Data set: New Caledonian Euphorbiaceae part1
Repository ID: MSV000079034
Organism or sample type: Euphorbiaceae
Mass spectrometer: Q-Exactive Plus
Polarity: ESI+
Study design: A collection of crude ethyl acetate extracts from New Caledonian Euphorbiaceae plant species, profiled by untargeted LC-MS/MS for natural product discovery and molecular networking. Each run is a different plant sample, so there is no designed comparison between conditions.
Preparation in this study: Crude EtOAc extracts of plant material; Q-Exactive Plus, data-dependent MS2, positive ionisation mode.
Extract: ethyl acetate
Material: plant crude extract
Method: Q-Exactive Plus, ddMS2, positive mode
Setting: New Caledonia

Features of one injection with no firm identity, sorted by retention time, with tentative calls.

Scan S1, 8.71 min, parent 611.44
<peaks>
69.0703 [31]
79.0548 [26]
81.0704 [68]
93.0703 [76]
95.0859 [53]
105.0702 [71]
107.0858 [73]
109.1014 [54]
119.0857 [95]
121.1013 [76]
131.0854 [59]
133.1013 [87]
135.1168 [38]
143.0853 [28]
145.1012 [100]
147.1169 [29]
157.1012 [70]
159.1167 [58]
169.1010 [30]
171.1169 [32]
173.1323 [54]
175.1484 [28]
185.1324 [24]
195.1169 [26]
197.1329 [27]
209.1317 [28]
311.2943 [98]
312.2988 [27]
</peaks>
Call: Small ions: 173.1323 C13H17+, 171.1169 C13H15+, 169.1010 C13H13+, 159.1167 C12H15+, 157.1012 C12H13+, 147.1169 C11H15+, 145.1012 C11H13+, 143.0853 C11H11+, 131.0854 C10H11+, 119.0857 C9H11+, 109.1014 C8H13+, 107.0858 C8H11+, 105.0702 C8H9+, 95.0859 C7H11+, 93.0703 C7H9+, 81.0704 C6H9+, 79.0548 C6H7+, 69.0703 C5H9+.

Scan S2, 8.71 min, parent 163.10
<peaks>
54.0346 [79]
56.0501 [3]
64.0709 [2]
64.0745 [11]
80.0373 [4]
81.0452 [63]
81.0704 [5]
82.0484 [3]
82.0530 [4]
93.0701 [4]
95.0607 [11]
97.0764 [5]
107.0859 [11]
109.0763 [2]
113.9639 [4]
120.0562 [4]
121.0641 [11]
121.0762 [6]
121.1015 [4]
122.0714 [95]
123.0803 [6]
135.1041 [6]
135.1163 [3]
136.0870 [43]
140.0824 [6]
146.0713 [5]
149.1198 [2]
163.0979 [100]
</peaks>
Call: Small ions: 107.0859 C8H11+, 95.0607 C5H7N2+, 81.0452 C4H5N2+.

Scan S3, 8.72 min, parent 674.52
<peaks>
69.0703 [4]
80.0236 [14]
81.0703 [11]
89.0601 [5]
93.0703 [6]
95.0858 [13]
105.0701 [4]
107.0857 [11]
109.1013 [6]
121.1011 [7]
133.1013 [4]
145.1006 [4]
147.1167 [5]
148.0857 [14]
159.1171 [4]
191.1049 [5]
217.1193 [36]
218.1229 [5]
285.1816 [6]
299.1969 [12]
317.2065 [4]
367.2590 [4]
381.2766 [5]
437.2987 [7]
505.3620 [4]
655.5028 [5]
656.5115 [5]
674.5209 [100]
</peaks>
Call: Small ions: 159.1171 C12H15+, 147.1167 C11H15+, 109.1013 C8H13+, 107.0857 C8H11+, 105.0701 C8H9+, 95.0858 C7H11+, 93.0703 C7H9+, 89.0601 C4H9O2+, 81.0703 C6H9+, 69.0703 C5H9+.

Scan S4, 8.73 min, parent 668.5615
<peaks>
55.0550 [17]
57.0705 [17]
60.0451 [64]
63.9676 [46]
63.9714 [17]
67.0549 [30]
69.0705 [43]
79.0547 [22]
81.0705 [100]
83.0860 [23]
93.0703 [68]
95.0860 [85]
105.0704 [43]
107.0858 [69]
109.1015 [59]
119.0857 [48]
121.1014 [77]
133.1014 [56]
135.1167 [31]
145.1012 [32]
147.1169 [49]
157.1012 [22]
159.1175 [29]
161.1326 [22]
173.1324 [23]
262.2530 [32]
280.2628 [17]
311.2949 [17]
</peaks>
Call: Small ions: 173.1324 C13H17+, 161.1326 C12H17+, 159.1175 C12H15+, 157.1012 C12H13+, 147.1169 C11H15+, 145.1012 C11H13+, 119.0857 C9H11+, 109.1015 C8H13+, 107.0858 C8H11+, 105.0704 C8H9+, 95.0860 C7H11+, 93.0703 C7H9+, 83.0860 C6H11+, 81.0705 C6H9+, 79.0547 C6H7+, 69.0705 C5H9+, 67.0549 C5H7+, 60.0451 C2H6NO+, 57.0705 C4H9+, 55.0550 C4H7+.

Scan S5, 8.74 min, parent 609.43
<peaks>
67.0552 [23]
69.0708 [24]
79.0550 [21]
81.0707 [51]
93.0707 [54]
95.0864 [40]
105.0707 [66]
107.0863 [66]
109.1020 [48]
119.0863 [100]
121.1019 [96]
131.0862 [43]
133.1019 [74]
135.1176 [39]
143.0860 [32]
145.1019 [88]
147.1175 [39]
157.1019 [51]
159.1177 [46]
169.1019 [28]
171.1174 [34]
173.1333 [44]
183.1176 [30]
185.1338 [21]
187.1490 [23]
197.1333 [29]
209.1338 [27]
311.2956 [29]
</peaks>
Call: Small ions: 173.1333 C13H17+, 171.1174 C13H15+, 169.1019 C13H13+, 159.1177 C12H15+, 157.1019 C12H13+, 147.1175 C11H15+, 145.1019 C11H13+, 143.0860 C11H11+, 131.0862 C10H11+, 119.0863 C9H11+, 109.1020 C8H13+, 107.0863 C8H11+, 105.0707 C8H9+.

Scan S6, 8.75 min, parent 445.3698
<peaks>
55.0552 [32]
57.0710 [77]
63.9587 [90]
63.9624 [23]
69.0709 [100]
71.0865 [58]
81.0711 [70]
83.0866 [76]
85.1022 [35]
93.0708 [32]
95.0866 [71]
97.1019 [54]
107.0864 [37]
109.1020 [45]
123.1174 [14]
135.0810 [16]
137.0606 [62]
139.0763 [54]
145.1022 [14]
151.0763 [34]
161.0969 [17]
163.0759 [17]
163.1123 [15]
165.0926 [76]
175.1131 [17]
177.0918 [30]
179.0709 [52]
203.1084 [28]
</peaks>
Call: Small ions: 163.1123 C11H15O+, 135.0810 C9H11O+, 123.1174 C9H15+, 97.1019 C7H13+.

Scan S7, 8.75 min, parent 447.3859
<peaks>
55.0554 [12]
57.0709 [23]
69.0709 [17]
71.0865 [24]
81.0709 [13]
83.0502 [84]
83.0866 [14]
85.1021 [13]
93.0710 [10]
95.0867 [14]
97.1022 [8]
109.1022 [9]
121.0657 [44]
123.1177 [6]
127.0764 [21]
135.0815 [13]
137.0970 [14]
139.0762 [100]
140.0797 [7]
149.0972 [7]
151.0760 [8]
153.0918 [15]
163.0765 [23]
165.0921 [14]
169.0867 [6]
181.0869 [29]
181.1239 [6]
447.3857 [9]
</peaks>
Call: Small ions: 169.0867 C9H13O3+, 153.0918 C9H13O2+, 151.0760 C9H11O2+.

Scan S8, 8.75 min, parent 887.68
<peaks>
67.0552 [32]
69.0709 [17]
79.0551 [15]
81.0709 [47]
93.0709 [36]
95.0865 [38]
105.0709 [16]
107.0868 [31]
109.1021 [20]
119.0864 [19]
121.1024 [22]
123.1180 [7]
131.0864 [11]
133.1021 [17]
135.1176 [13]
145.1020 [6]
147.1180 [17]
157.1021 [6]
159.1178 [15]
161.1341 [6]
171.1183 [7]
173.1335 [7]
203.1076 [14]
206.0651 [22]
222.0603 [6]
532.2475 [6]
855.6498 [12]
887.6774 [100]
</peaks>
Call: Small ions: 145.1020 C11H13+.
